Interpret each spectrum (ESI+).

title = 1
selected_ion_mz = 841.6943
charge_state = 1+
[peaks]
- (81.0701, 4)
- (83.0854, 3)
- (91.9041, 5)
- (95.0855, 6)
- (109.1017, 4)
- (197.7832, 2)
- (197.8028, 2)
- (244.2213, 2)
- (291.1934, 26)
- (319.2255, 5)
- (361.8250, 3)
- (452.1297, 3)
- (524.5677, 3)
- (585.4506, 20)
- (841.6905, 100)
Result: Best ion formula, uncertain: C51H94NaO7+. RT = 11.9 min.
Annotated peaks: 81.0701: C6H9+ | 83.0854: C6H11+ | 95.0855: C7H11+ | 109.1017: C8H13+ | 291.1934: C16H28NaO3+ | 319.2255: C18H32NaO3+ | 585.4506: C35H62NaO5+ | 841.6905: precursor

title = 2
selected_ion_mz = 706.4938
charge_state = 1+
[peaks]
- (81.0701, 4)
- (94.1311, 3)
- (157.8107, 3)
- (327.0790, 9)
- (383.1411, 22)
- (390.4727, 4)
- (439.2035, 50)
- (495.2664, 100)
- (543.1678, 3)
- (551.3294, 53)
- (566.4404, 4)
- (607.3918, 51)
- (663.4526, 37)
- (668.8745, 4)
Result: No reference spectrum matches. Ranked ion formulas (unconfirmed): C46H64N3O3+ (81% of fragment height). RT = 11.9 min

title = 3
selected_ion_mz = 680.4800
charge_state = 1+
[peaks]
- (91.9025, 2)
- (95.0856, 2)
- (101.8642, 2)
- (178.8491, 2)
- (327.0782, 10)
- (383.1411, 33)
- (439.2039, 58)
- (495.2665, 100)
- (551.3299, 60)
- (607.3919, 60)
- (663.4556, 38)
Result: Likely Tris(2,4-di-tert-butylphenyl)phosphate, CC(C)(C)c1ccc(OP(=O)(Oc2ccc(C(C)(C)C)cc2C(C)(C)C)Oc2ccc(C(C)(C)C)cc2C(C)(C)C)c(C(C)(C)C)c1 (C42H63O4P, [M+NH4]+). Likely class: Organic phosphoric acids and derivatives. RT = 11.9 min.
Structure candidates for C42H63O4P [M+NH4]+, most likely first: Tris(2,4-di-tert-butylphenyl)phosphate, CC(C)(C)c1ccc(OP(=O)(Oc2ccc(C(C)(C)C)cc2C(C)(C)C)Oc2ccc(C(C)(C)C)cc2C(C)(C)C)c(C(C)(C)C)c1: 84% | other: 16%
Annotated peaks: 327.0782: C18H16O4P+ | 383.1411: C22H24O4P+ | 439.2039: C26H32O4P+ | 495.2665: C30H40O4P+ | 551.3299: C34H48O4P+ | 607.3919: C38H56O4P+ (C4H11N lost) | 663.4556: C42H64O4P+ (NH3 lost)

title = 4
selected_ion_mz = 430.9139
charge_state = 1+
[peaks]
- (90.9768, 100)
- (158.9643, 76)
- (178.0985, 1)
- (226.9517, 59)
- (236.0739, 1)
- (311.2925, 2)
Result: Reads as salt cluster ion (C6H6O12Na7+). RT = 11.9 min

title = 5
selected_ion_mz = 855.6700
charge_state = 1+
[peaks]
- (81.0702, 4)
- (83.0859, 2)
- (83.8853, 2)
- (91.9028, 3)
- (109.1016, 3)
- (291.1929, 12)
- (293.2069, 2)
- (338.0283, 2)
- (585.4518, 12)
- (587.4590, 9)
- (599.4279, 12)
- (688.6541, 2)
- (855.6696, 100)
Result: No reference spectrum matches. Formula: undetermined. By mass alone: 109.1016 C8H13+, 83.0859 C6H11+, 81.0702 C6H9+. RT = 11.9 min

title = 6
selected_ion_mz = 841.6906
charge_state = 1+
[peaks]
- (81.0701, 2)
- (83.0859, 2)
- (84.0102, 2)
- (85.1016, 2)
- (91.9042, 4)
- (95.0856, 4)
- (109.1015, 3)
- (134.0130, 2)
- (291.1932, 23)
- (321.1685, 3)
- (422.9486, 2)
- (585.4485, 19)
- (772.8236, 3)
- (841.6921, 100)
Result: Best ion formula, uncertain: C51H94NaO7+. RT = 11.9 min.
Annotated peaks: 81.0701: C6H9+ | 83.0859: C6H11+ | 85.1016: C6H13+ | 95.0856: C7H11+ | 109.1015: C8H13+ | 291.1932: C16H28NaO3+ | 321.1685: C16H26NaO5+ | 585.4485: C35H62NaO5+ | 841.6921: precursor

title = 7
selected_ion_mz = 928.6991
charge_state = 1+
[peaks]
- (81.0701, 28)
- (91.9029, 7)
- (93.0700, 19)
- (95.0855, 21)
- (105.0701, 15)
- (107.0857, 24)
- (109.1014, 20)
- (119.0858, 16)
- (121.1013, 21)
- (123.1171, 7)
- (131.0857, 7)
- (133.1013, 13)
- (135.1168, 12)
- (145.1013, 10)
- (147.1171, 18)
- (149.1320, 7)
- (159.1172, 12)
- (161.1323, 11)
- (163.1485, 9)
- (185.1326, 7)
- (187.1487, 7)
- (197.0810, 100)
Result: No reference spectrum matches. Formula: undetermined. By mass alone: 163.1485 C12H19+, 161.1323 C12H17+, 159.1172 C12H15+, 149.1320 C11H17+, 147.1171 C11H15+, 145.1013 C11H13+, 135.1168 C10H15+, 133.1013 C10H13+, 131.0857 C10H11+, 123.1171 C9H15+, 121.1013 C9H13+, 119.0858 C9H11+, 109.1014 C8H13+, 107.0857 C8H11+, 105.0701 C8H9+, 95.0855 C7H11+, 93.0700 C7H9+, 81.0701 C6H9+. RT = 12.0 min

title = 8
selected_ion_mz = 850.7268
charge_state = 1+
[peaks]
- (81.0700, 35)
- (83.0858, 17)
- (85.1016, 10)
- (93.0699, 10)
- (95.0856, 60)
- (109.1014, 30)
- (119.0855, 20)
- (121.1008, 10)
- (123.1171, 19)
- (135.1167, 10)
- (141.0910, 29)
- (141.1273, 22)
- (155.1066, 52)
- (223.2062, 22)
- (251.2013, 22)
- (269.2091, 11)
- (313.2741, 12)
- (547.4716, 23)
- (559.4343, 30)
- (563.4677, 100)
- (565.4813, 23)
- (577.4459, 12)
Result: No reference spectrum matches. Formula: undetermined. By mass alone: 155.1066 C9H15O2+, 141.1273 C9H17O+, 141.0910 C8H13O2+, 135.1167 C10H15+, 123.1171 C9H15+, 121.1008 C9H13+, 119.0855 C9H11+, 109.1014 C8H13+, 95.0856 C7H11+, 93.0699 C7H9+, 85.1016 C6H13+, 83.0858 C6H11+, 81.0700 C6H9+. RT = 12.0 min

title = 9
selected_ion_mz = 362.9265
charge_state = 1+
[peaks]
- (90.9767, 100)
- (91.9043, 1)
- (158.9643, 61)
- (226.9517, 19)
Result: Likely inorganic or metal-containing ion. RT = 12.0 min

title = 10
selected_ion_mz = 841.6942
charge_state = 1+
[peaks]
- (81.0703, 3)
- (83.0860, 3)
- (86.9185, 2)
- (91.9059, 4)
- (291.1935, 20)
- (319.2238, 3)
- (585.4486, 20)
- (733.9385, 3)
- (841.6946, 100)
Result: Best ion formula, uncertain: C51H94NaO7+. RT = 12.0 min.
Annotated peaks: 81.0703: C6H9+ | 83.0860: C6H11+ | 291.1935: C16H28NaO3+ | 319.2238: C18H32NaO3+ | 585.4486: C35H62NaO5+ | 841.6946: precursor

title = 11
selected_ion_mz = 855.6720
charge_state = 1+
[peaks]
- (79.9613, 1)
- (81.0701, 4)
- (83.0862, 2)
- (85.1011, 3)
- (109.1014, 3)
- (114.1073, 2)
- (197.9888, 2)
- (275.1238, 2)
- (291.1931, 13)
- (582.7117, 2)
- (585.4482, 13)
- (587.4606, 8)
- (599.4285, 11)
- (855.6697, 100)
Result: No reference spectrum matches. Formula: undetermined. By mass alone: 109.1014 C8H13+, 85.1011 C6H13+, 83.0862 C6H11+, 81.0701 C6H9+. RT = 12.0 min

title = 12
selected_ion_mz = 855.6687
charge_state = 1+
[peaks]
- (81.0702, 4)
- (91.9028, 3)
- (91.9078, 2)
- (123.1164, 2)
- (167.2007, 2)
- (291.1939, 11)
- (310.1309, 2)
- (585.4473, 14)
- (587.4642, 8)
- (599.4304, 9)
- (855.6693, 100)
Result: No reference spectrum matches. Formula: undetermined. By mass alone: 123.1164 C9H15+, 81.0702 C6H9+. RT = 12.0 min

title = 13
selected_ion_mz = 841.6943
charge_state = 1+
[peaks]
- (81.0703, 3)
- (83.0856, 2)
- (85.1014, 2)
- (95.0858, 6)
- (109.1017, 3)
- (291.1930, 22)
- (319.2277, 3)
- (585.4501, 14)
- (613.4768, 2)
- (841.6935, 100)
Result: Best ion formula, uncertain: C51H94NaO7+. RT = 12.1 min.
Annotated peaks: 81.0703: C6H9+ | 83.0856: C6H11+ | 85.1014: C6H13+ | 95.0858: C7H11+ | 109.1017: C8H13+ | 291.1930: C16H28NaO3+ | 319.2277: C20H31O3+ | 585.4501: C35H62NaO5+ | 841.6935: precursor

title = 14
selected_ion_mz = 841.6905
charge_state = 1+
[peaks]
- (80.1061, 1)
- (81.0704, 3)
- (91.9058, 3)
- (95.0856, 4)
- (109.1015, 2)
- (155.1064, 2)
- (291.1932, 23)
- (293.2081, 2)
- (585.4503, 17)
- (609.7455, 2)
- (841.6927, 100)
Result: Best ion formula, uncertain: C51H94NaO7+. RT = 12.1 min.
Annotated peaks: 81.0704: C6H9+ | 95.0856: C7H11+ | 109.1015: C8H13+ | 155.1064: C9H15O2+ | 291.1932: C16H28NaO3+ | 293.2081: C16H30NaO3+ | 585.4503: C35H62NaO5+ | 841.6927: precursor

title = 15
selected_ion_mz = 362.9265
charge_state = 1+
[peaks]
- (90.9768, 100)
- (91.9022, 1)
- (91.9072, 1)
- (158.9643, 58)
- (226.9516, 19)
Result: Likely inorganic or metal-containing ion. RT = 12.1 min

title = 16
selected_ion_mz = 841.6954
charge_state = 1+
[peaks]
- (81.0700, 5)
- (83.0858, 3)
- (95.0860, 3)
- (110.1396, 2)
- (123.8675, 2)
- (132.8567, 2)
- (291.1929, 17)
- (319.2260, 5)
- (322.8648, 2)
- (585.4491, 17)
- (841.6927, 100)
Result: Best ion formula, uncertain: C51H94NaO7+. RT = 12.1 min.
Annotated peaks: 81.0700: C6H9+ | 83.0858: C6H11+ | 95.0860: C7H11+ | 291.1929: C16H28NaO3+ | 585.4491: C35H62NaO5+ | 841.6927: precursor

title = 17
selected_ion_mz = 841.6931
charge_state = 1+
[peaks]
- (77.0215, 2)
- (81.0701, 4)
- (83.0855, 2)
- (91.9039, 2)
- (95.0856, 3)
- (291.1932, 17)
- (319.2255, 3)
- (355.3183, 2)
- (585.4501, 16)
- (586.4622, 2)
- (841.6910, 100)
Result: Best ion formula, uncertain: C51H94NaO7+. RT = 12.1 min.
Annotated peaks: 81.0701: C6H9+ | 83.0855: C6H11+ | 95.0856: C7H11+ | 291.1932: C16H28NaO3+ | 319.2255: C18H32NaO3+ | 585.4501: C35H62NaO5+ | 841.6910: precursor

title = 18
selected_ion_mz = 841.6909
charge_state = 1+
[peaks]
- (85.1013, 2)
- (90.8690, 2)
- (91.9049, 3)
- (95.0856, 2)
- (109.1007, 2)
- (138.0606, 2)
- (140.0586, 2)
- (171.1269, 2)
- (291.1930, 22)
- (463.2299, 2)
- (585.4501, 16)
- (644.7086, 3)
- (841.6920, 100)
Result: Best ion formula, uncertain: C51H94NaO7+. RT = 12.1 min.
Annotated peaks: 85.1013: C6H13+ | 95.0856: C7H11+ | 109.1007: C8H13+ | 291.1930: C16H28NaO3+ | 585.4501: C35H62NaO5+ | 841.6920: precursor

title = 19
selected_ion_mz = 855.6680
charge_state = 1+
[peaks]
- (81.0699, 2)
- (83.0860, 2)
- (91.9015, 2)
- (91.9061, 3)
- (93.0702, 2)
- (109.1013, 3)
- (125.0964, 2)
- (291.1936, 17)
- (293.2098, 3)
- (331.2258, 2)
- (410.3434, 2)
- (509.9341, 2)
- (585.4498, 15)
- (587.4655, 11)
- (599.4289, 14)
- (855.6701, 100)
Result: Best ion formula, uncertain: C51H92NaO8+. RT = 12.2 min.
Annotated peaks: 81.0699: C6H9+ | 83.0860: C6H11+ | 93.0702: C7H9+ | 109.1013: C8H13+ | 125.0964: C8H13O+ | 291.1936: C16H28NaO3+ | 293.2098: C16H30NaO3+ | 599.4289: C35H60NaO6+ | 855.6701: precursor

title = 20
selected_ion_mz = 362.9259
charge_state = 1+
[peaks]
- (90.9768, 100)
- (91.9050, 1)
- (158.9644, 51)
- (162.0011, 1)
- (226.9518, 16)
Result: Reads as salt cluster ion (C5H5O10Na6+). RT = 12.2 min

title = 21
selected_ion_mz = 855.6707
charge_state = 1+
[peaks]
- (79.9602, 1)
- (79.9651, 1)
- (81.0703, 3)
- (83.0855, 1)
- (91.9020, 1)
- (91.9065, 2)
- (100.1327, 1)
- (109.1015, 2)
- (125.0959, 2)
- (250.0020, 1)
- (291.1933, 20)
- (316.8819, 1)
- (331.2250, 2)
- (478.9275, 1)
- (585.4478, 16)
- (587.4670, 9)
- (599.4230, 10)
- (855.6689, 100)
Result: Best ion formula, uncertain: C51H92NaO8+. RT = 12.2 min.
Annotated peaks: 81.0703: C6H9+ | 83.0855: C6H11+ | 109.1015: C8H13+ | 125.0959: C8H13O+ | 291.1933: C16H28NaO3+ | 331.2250: C19H32NaO3+ | 585.4478: C35H62NaO5+ | 855.6689: precursor

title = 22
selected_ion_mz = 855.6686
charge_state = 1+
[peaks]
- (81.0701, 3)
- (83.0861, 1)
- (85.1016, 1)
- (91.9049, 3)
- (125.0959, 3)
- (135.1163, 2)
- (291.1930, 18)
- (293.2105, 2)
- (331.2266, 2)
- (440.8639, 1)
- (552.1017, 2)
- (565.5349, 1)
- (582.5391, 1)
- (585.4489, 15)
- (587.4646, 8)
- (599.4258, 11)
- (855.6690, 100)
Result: Best ion formula, uncertain: C51H92NaO8+. RT = 12.2 min.
Annotated peaks: 81.0701: C6H9+ | 83.0861: C6H11+ | 85.1016: C6H13+ | 125.0959: C8H13O+ | 135.1163: C10H15+ | 291.1930: C16H28NaO3+ | 293.2105: C18H29O3+ | 331.2266: C21H31O3+ | 585.4489: C35H62NaO5+ | 587.4646: C35H64NaO5+ | 855.6690: precursor

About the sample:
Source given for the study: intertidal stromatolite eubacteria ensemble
Acquired on: Q Exactive
Preparation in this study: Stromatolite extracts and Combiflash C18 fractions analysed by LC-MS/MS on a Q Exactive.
Setting: intertidal pool
Title: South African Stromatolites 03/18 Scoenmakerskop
